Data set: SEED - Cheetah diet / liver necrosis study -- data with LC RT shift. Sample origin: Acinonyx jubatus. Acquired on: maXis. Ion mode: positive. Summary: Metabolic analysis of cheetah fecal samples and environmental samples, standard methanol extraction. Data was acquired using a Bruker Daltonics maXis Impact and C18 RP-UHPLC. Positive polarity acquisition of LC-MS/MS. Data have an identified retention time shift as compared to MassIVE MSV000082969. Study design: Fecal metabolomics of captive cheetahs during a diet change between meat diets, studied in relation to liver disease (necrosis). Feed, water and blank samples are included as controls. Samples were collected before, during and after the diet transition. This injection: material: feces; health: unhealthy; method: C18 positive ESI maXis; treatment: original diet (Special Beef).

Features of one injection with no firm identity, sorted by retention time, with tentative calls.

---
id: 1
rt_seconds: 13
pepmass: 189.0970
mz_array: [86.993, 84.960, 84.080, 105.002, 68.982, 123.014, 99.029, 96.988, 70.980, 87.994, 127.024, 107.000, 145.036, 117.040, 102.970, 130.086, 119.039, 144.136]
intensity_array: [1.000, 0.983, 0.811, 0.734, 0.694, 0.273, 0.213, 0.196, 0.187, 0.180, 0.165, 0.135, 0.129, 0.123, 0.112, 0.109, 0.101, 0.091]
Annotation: Formula: undetermined. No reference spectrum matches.

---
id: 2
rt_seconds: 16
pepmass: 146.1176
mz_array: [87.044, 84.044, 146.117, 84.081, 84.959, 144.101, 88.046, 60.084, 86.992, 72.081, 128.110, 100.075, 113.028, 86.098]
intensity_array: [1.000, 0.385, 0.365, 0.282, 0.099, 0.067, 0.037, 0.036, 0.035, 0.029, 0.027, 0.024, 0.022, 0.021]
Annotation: [M]+ of C7H16NO2; best candidate, uncertain: Acetylcholine, CC(=O)OCC[N+](C)(C)C. Confidence 0.56.
Possible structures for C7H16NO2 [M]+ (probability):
  Acetylcholine, CC(=O)OCC[N+](C)(C)C: 0.56
  Deoxycarnitine, C[N+](C)(C)CCCC(=O)O: 0.09
  not listed: 0.35
Annotated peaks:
  146.117: C7H16NO2+ (precursor)
  87.044: C4H7O2+ loss of C3H9N
  84.081: C5H10N+ loss of C2H6O2
  84.044: C4H6NO+ loss of C3H10O

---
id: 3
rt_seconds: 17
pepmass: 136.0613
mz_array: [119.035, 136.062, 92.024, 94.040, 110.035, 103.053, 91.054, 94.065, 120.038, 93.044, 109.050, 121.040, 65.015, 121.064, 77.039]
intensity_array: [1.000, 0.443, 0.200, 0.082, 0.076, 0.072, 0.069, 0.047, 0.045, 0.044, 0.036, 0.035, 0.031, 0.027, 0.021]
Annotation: Best ion formula, uncertain: C5H6N5+. This scan alone may not settle the call. Confidence 0.88.
Annotated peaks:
  136.062: C5H6N5+ (precursor)
  119.035: C5H3N4+ loss of NH3
  94.040: C4H4N3+ loss of CH2N2
  92.024: C4H2N3+ loss of CH4N2

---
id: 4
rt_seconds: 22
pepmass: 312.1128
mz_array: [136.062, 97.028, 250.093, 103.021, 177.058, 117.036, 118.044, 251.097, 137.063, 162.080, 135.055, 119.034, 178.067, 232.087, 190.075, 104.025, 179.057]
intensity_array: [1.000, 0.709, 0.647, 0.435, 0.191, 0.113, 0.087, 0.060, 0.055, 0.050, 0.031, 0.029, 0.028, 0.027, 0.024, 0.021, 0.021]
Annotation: Likely 5'-(dimethylsulfonio)-5'-deoxyadenosine, C[S+](C)CC1OC(n2cnc3c(N)ncnc32)C(O)C1O (C12H18N5O3S, [M]+). Confidence 0.73.
Possible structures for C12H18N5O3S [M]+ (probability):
  5'-(dimethylsulfonio)-5'-deoxyadenosine, C[S+](C)CC1OC(n2cnc3c(N)ncnc32)C(O)C1O: 0.73
  not listed: 0.27
Annotated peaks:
  250.093: C10H12N5O3+ from *CC1OC(n2cnc3c(N)ncnc32)C(O)C1O
  177.058: C7H13O3S+
  136.062: C5H6N5+ protonated adenine
  118.044: C3H8N3S+
  103.021: C4H7OS+
  97.028: C5H5O2+

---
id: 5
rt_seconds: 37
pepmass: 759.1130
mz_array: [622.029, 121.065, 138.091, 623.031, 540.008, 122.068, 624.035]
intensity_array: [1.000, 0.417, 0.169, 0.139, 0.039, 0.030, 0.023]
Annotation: Small ions: 138.091 C8H12NO+, 121.065 C8H9O+. Formula: undetermined. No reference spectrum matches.

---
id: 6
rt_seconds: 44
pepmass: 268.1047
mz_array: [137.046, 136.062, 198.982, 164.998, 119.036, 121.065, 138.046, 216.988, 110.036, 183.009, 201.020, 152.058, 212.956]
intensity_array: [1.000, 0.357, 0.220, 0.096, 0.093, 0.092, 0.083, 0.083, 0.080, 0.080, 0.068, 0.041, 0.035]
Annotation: Tentatively Adenosine, Nc1ncnc2c1ncn2C1OC(CO)C(O)C1O or a related isomer (C10H13N5O4, [M+H]+). Likely class: Purine nucleosides. Confidence 0.55.
Possible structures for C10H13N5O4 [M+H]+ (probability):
  Adenosine, Nc1ncnc2c1ncn2C1OC(CO)C(O)C1O: 0.38
  not listed: 0.62
Annotated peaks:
  137.046: C5H5N4O+
  136.062: C5H6N5+
  119.036: C5H3N4+

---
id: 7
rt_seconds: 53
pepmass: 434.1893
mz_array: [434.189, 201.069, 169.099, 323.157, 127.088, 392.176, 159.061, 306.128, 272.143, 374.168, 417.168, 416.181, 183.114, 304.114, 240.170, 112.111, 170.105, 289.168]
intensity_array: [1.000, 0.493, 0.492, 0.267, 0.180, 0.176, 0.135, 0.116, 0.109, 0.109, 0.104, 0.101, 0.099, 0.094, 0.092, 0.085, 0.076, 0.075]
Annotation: Best ion formula, uncertain: C17H32N5O4S2+. This scan alone may not settle the call.

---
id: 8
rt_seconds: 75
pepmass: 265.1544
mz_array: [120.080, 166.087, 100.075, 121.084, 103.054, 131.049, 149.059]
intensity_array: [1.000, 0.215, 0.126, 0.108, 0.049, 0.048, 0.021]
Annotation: Tentatively 2-(5-aminopentanoylamino)-3-phenylpropanoic acid, NCCCCC(=O)NC(Cc1ccccc1)C(=O)O or a related isomer (C14H20N2O3, [M+H]+). Likely class: Carboxylic acids and derivatives. Confidence 0.52.
Possible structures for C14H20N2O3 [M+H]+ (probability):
  2-(5-aminopentanoylamino)-3-phenylpropanoic acid, NCCCCC(=O)NC(Cc1ccccc1)C(=O)O: 0.24
  2-(4-aminopentanoylamino)-3-phenylpropanoic acid, CC(N)CCC(=O)NC(Cc1ccccc1)C(=O)O: 0.11
  2-[(4-amino-2-methylbutanoyl)amino]-3-phenylpropanoic acid, CC(CCN)C(=O)NC(Cc1ccccc1)C(=O)O: 0.04
  not listed: 0.61
Annotated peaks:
  166.087: C9H12NO2+ loss of C5H9NO
  131.049: C9H7O+
  120.080: C8H10N+
  103.054: C8H7+
  100.075: C5H10NO+

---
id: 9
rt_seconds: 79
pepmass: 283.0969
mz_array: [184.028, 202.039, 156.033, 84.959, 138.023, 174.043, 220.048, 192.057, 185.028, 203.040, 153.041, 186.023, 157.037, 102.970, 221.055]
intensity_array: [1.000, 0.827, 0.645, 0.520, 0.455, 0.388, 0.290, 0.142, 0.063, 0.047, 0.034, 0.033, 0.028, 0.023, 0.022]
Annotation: Probably not a sample metabolite as such: calcium adduct ion, CaC11H19N2O4+. Confidence 0.78.

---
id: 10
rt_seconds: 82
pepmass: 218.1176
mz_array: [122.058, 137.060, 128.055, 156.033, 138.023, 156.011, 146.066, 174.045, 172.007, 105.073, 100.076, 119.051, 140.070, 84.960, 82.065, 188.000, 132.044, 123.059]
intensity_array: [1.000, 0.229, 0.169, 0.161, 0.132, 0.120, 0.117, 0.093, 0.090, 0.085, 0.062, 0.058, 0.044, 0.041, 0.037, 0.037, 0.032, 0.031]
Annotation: Small ions: 137.060 C8H9O2+, 100.076 C5H10NO+. Formula: undetermined. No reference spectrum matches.

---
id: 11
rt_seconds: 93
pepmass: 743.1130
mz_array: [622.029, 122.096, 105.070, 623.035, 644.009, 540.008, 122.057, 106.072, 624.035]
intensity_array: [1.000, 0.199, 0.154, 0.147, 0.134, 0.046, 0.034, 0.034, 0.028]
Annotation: Small ions: 122.096 C8H12N+, 105.070 C8H9+. Formula: undetermined. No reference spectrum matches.

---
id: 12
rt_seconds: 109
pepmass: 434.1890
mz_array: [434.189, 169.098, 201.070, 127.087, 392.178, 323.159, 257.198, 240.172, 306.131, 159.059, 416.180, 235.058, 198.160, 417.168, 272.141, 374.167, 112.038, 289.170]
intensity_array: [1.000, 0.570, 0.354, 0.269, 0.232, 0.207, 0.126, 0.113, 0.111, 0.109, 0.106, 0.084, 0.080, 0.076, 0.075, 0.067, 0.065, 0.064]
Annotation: Likely formula C17H31N5O4S2 ([M+H]+, ion C17H32N5O4S2+). Confidence 0.84.
Annotated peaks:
  434.189: C17H32N5O4S2+ (precursor)
  416.180: C17H30N5O3S2+ loss of H2O
  392.178: C15H30N5O3S2+ loss of C2H2O
  374.167: C15H28N5O2S2+ loss of C2H4O2
  257.198: C12H25N4O2+
  198.160: C10H20N3O+
  169.098: C8H13N2O2+
  159.059: C6H11N2OS+
  127.087: C6H11N2O+

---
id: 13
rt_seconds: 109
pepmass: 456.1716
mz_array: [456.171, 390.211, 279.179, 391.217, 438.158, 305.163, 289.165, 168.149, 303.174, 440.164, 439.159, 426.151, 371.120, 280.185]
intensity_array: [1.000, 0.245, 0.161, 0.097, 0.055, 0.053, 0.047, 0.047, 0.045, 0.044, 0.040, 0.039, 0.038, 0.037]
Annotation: Likely formula C17H31N5O4S2 ([M+Na]+, ion C17H31N5NaO4S2+). This ion alone may not settle the call. Confidence 0.81.
Annotated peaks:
  456.171: C17H31N5NaO4S2+ (precursor)
  438.158: C17H29N5NaO3S2+ loss of H2O
  390.211: C17H29N5NaO4+ loss of H2S2
  303.174: C14H27N2O3S+
  279.179: C12H24N4NaO2+
  168.149: C9H18N3+

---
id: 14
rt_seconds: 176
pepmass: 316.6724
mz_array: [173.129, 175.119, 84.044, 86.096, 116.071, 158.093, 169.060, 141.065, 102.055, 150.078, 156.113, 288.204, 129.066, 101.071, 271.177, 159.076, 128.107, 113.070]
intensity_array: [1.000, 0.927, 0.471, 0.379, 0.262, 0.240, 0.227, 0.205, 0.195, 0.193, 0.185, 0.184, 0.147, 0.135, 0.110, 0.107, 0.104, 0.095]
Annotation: Small ions: 116.071 C5H10NO2+, 113.070 C5H9N2O+, 102.055 C4H8NO2+, 101.071 C4H9N2O+, 86.096 C5H12N+, 84.044 C4H6NO+. Formula: undetermined. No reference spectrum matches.

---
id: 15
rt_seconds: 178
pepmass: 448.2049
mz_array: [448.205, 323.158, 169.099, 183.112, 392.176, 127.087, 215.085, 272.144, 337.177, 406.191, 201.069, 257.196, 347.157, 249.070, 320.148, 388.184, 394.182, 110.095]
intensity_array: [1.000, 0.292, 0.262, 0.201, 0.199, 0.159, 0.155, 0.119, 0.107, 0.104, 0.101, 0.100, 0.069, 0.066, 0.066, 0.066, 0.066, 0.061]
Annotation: Losses from the precursor: C2H4O2 to 388.184. Small ions: 127.087 C6H11N2O+. Formula: undetermined. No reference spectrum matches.

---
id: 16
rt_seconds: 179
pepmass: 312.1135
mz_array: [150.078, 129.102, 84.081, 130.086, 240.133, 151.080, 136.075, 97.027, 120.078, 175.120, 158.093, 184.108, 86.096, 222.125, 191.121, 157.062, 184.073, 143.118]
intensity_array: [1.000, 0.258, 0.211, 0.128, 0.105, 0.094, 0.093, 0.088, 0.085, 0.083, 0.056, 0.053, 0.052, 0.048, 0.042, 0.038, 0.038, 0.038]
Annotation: Small ions: 86.096 C5H12N+, 84.081 C5H10N+. Formula: undetermined. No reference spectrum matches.

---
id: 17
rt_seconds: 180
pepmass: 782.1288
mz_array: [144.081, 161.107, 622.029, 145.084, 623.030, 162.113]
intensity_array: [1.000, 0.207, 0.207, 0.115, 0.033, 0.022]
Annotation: Small ions: 161.107 C10H13N2+, 144.081 C10H10N+. Formula: undetermined. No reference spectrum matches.

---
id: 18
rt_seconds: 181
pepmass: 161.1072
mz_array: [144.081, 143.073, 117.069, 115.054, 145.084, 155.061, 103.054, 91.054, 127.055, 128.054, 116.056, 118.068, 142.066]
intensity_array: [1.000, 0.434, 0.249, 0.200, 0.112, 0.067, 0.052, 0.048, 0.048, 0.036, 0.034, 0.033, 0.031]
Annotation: Likely Tryptamine, NCCc1c[nH]c2ccccc12 (C10H12N2, [M+H]+). Likely class: Indoles and derivatives. Confidence 0.83.
Possible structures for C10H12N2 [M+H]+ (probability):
  Tryptamine, NCCc1c[nH]c2ccccc12: 0.83
  not listed: 0.17
Annotated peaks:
  144.081: C10H10N+ loss of NH3
  143.073: C10H9N+•
  115.054: C9H7+ loss of CH6N2
  103.054: C8H7+ loss of C2H6N2
  91.054: C7H7+ loss of C3H6N2

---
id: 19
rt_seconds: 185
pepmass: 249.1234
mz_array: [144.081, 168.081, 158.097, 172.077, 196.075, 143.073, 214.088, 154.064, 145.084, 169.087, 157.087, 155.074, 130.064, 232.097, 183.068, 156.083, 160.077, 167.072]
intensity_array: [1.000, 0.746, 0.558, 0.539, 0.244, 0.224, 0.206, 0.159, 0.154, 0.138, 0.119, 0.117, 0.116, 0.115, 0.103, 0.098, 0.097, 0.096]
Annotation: Likely formula C13H16N2O3 ([M+H]+, ion C13H17N2O3+). Confidence 0.82.
Possible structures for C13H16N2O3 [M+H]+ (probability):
  2-amino-3-[2-(2-hydroxyethyl)-1H-indol-3-yl]propanoic acid, NC(Cc1c(CCO)[nH]c2ccccc12)C(=O)O: 0.26
  NC(CC12COCC1Nc1ccccc12)C(=O)O: 0.06
  NC(CC12CCOC1Nc1ccccc12)C(=O)O: 0.04
  NC(CC12OCCC1Nc1ccccc12)C(=O)O: 0.04
  not listed: 0.60
Annotated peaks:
  232.097: C13H14NO3+ loss of NH3
  196.075: C13H10NO+ loss of 2 H2O + NH3
  183.068: C12H9NO+•
  172.077: C11H10NO+ loss of C2H7NO2
  168.081: C12H10N+ loss of CH7NO3
  158.097: C11H12N+ loss of C2H5NO3
  154.064: C11H8N+ loss of C2H9NO3
  144.081: C10H10N+
  143.073: C10H9N+•

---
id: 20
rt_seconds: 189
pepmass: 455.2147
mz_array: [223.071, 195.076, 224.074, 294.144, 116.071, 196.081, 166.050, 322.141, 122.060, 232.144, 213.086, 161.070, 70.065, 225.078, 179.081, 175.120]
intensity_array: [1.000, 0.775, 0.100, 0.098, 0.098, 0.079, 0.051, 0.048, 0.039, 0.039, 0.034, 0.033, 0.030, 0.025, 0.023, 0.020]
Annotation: Best ion formula, uncertain: C20H31N4O8+. The call may need more than this one scan. Confidence 0.57.
Annotated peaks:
  294.144: C14H20N3O4+
  223.071: C10H11N2O4+
  195.076: C9H11N2O3+
  166.050: C8H8NO3+
  116.071: C5H10NO2+

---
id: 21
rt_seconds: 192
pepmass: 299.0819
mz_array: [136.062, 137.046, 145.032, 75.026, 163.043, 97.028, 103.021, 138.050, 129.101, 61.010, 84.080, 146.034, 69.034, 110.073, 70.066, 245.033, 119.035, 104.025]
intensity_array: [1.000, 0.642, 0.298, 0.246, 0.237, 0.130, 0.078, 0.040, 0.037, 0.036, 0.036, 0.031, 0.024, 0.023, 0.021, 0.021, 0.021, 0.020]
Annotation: Ion formula C11H15N4O4S+; adduct and structure open. Likely class: 5'-deoxyribonucleosides. Confidence 1.00.
Annotated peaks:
  163.043: C6H11O3S+
  145.032: C6H9O2S+
  137.046: C5H5N4O+
  103.021: C4H7OS+
  97.028: C5H5O2+
  75.026: C3H7S+

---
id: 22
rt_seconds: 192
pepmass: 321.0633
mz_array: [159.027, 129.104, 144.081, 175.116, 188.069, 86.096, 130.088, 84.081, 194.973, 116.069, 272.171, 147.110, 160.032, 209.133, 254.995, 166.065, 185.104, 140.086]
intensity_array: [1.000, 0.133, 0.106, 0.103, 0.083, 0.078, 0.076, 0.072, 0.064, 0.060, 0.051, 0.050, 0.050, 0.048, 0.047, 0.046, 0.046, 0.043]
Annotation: Likely 5'-Methylthioinosine, CSCC1OC(n2cnc3c(=O)[nH]cnc32)C(O)C1O (C11H14N4O4S, [M+Na]+). This ion alone may not settle the call. Confidence 0.72.
Annotated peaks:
  194.973: C6H4NaO4S+
  185.104: C7H13N4O2+
  159.027: C5H4N4NaO+
  144.081: C10H10N+
  86.096: C5H12N+
  84.081: C5H10N+

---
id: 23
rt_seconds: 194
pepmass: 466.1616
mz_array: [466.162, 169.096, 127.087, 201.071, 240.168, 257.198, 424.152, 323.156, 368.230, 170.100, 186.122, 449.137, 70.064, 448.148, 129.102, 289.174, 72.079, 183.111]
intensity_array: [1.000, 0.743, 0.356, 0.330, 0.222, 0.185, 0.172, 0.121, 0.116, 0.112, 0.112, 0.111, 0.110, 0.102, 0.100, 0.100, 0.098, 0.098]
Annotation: Small ions: 127.087 C6H11N2O+, 70.064 C4H8N+. Candidate ion formulas, none certain: C19H29N3NaO7S+ (score 0.11, explains 83%). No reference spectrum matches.

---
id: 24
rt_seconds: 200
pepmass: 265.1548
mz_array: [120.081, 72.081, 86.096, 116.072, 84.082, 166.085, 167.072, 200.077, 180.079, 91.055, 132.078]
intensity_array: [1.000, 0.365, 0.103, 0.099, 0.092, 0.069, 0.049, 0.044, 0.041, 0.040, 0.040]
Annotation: Likely formula C14H20N2O3 ([M+H]+, ion C14H21N2O3+). Confidence 0.95.
Possible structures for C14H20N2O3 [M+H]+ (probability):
  Valylphenylalanine, CC(C)C(N)C(=O)NC(Cc1ccccc1)C(=O)O: 0.10
  not listed: 0.90
Annotated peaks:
  166.085: C9H12NO2+ loss of C5H9NO
  120.081: C8H10N+
  86.096: C5H12N+
  72.081: C4H10N+

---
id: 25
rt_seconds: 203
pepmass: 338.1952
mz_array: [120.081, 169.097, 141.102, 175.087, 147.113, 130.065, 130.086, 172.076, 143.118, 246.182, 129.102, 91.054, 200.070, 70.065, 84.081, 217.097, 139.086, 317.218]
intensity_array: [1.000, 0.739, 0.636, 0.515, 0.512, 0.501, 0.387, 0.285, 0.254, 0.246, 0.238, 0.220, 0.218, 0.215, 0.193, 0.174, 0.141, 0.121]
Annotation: Small ions: 147.113 C6H15N2O2+, 143.118 C7H15N2O+, 130.065 C9H8N+, 129.102 C6H13N2O+, 120.081 C8H10N+, 91.054 C7H7+, 84.081 C5H10N+, 70.065 C4H8N+. Formula: undetermined. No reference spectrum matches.
